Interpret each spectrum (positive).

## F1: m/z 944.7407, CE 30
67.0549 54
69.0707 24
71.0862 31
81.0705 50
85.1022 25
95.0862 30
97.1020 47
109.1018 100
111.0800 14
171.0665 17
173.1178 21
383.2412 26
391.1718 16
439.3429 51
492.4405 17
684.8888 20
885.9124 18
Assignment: Not annotated. Eluted at 42.5 min.

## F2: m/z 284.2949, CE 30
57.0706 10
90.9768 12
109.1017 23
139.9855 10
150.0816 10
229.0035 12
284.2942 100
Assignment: Tentative composition C18H38NO+. Eluted at 42.8 min.

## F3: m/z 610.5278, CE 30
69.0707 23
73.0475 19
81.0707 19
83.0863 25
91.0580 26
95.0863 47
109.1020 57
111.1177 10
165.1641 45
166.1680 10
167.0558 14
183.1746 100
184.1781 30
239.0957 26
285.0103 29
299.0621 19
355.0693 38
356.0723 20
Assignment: No annotation. The spectrum may be mixed. Eluted at 43.2 min.

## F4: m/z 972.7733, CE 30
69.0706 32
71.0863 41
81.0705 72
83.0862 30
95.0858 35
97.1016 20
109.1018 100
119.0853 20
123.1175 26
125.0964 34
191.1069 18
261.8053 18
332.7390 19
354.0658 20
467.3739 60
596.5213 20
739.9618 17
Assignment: No annotation. Eluted at 43.6 min.

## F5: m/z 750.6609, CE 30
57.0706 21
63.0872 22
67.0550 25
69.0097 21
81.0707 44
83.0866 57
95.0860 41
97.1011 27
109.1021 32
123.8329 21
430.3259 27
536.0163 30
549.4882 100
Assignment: Tentative composition C46H88NO6+. Eluted at 43.7 min.
Peak formulas, by exact mass: 57.0706 C4H9+; 67.0550 C5H7+; 81.0707 C6H9+; 83.0866 C6H11+; 95.0860 C7H11+; 97.1011 C7H13+; 109.1021 C8H13+; 549.4882 C35H65O4+

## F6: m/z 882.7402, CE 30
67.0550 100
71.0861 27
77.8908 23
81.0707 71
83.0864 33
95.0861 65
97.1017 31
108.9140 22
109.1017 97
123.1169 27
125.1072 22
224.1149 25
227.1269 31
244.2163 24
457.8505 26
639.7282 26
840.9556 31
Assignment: Unknown. Eluted at 43.9 min.

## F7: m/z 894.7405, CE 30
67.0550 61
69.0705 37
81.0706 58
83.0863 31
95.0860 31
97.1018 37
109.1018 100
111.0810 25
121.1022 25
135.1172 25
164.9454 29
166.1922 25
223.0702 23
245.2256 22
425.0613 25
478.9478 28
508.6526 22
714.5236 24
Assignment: No confident match or formula. Eluted at 44.0 min.

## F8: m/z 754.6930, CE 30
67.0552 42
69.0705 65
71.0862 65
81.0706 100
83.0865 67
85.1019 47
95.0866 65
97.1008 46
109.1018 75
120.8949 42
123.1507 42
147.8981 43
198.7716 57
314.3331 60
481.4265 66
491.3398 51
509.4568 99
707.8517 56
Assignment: Tentative composition C46H92NO6+. Eluted at 44.9 min.
Peak formulas, by exact mass: 67.0552 C5H7+; 69.0705 C5H9+; 71.0862 C5H11+; 81.0706 C6H9+; 83.0865 C6H11+; 85.1019 C6H13+; 95.0866 C7H11+; 97.1008 C7H13+; 109.1018 C8H13+; 481.4265 C30H57O4+; 509.4568 C32H61O4+

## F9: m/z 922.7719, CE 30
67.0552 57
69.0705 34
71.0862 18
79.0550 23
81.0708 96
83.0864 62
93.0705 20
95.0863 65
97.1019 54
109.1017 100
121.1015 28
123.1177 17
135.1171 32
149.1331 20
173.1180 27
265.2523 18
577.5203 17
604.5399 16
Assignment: Unknown. Eluted at 45.0 min.

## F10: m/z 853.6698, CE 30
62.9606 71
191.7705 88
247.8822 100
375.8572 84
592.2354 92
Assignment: Ion formula C52H94KO6+; adduct and structure open. Another ion of the same compound would help confirm this. Much of the strong signal is not assigned to this ion. Eluted at 45.9 min.

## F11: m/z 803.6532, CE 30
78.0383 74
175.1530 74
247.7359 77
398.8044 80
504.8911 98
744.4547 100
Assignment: Tentative composition C48H92KO6+. Another ion of the same compound would help confirm this. Much of the strong signal is not assigned to this ion. Eluted at 46.2 min.

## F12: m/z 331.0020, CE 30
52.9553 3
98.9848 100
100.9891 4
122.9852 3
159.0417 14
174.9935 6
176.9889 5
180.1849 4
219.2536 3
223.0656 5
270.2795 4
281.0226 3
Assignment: Reads as inorganic or metal-containing ion. A better scan would help confirm this. Estimated probability 0.78. Eluted at 47.0 min.

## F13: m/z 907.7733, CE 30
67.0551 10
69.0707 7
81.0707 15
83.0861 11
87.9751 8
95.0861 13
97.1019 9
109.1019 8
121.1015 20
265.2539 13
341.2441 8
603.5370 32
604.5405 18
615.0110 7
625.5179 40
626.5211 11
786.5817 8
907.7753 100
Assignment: Likely formula C57H104O6 ([M+Na]+, ion C57H104NaO6+). Likely class: Glycerolipids. Estimated probability 0.88. Eluted at 47.9 min.
Peak formulas, by exact mass: 67.0551 C5H7+; 69.0707 C5H9+; 81.0707 C6H9+; 83.0861 C6H11+; 95.0861 C7H11+; 97.1019 C7H13+; 109.1019 C8H13+; 121.1015 C9H13+; 265.2539 C18H33O+; 603.5370 C39H71O4+; 625.5179 C39H70NaO4+; 907.7753 precursor

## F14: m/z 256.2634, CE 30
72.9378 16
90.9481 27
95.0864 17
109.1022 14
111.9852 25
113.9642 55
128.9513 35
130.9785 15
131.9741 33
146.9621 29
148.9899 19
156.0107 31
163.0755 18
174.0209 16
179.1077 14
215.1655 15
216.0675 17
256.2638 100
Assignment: Tentative composition C16H34NO+. This spectrum alone may not be enough to confirm it. Much of the strong signal is not assigned to this ion. Eluted at 48.7 min.

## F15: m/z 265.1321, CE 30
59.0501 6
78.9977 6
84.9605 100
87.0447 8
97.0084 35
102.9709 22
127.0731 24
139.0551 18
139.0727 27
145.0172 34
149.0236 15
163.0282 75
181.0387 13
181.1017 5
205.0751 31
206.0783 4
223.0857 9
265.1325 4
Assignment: Unassigned. The spectrum may be mixed. Eluted at 49.1 min.

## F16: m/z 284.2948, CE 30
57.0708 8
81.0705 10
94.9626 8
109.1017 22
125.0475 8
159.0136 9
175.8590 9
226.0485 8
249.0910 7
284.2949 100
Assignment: Ion formula C18H38NO+; adduct and structure open. Eluted at 49.2 min.

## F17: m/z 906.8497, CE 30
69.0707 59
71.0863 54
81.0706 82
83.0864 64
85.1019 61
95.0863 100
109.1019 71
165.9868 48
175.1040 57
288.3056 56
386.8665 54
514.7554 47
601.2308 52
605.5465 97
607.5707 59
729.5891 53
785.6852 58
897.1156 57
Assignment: Tentative composition C57H112NO6+. Eluted at 49.3 min.

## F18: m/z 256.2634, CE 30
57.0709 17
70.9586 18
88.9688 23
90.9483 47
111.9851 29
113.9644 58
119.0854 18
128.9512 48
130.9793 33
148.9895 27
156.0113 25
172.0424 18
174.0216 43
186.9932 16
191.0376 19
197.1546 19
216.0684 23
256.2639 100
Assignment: Tentative composition C16H34NO+. This spectrum alone may not be enough to confirm it. Much of the strong signal is not assigned to this ion. Eluted at 49.6 min.

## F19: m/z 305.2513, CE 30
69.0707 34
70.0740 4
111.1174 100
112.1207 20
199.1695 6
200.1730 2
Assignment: [M+NH4]+ of C16H30O4, probably 2,2,4-Trimethyl-1,3-pentadienol diisobutyrate, CC(C)C(=O)OCC(C)(C)C(OC(=O)C(C)C)C(C)C. Likely class: Carboxylic acids and derivatives. What was isolated is the M+1 isotope of that ion. Estimated probability 0.79. Eluted at 49.9 min.

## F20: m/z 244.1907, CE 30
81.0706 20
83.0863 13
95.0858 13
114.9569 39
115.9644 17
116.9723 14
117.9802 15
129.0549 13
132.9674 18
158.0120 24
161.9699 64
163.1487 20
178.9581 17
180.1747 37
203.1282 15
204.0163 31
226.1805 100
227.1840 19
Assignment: Likely formula C13H25NO3 ([M+H]+, ion C13H26NO3+). Much of the strong signal is not assigned to this ion. Eluted at 50.8 min.

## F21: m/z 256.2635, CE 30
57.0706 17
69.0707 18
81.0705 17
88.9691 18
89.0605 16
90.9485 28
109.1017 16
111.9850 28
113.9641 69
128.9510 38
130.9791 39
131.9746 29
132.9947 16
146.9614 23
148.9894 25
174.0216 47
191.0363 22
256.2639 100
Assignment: Tentative composition C16H34NO+. This spectrum alone may not be enough to confirm it. Much of the strong signal is not assigned to this ion. Eluted at 50.9 min.

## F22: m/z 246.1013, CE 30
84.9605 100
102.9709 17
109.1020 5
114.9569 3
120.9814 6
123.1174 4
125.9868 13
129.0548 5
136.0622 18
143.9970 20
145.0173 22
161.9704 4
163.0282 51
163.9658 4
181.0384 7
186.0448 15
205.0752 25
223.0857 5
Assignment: Probably not a sample metabolite as such: calcium adduct ion, CaC9H20NO4+. Estimated probability 0.85. Eluted at 51.2 min.

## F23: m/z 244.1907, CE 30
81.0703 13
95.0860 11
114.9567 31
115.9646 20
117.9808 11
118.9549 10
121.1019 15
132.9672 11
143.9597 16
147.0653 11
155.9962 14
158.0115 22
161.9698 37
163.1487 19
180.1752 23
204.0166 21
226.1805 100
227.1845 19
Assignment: Ion formula C13H26NO3+; adduct and structure open. Much of the strong signal is not assigned to this ion. Eluted at 51.6 min.

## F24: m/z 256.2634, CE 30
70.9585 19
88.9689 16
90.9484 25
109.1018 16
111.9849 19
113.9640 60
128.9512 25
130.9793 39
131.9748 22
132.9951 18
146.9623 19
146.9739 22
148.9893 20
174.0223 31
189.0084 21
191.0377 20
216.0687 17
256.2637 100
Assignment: Tentative composition C16H34NO+. This spectrum alone may not be enough to confirm it. Much of the strong signal is not assigned to this ion. Eluted at 51.7 min.

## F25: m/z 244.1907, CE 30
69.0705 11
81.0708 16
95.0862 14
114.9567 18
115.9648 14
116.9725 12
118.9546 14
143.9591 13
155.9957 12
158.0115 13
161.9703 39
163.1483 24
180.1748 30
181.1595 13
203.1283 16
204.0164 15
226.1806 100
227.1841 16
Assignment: Tentatively N-Undecanoylglycine, CCCCCCCCCCC(=O)NCC(=O)O or a related isomer (C13H25NO3, [M+H]+). Estimated probability 0.58. Eluted at 52.0 min.
Peak formulas, by exact mass: 69.0705 C5H9+; 81.0708 C6H9+; 95.0862 C7H11+; 163.1483 C12H19+ (CH7NO3 lost); 180.1748 C12H22N+ (CH2O2 + H2O lost); 181.1595 C12H21O+ (CH5NO2 lost); 226.1806 C13H24NO2+ (H2O lost)
Possible structures for C13H25NO3 [M+H]+ (probability): N-Undecanoylglycine, CCCCCCCCCCC(=O)NCC(=O)O, p=0.23; none of these, p=0.77

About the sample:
Species named by the depositors: Reticulitermes speratus
Mass spectrometer: Q Exactive
This injection: isolate: PKMC_MT552; organism: Reticulitermes speratus; sex: male
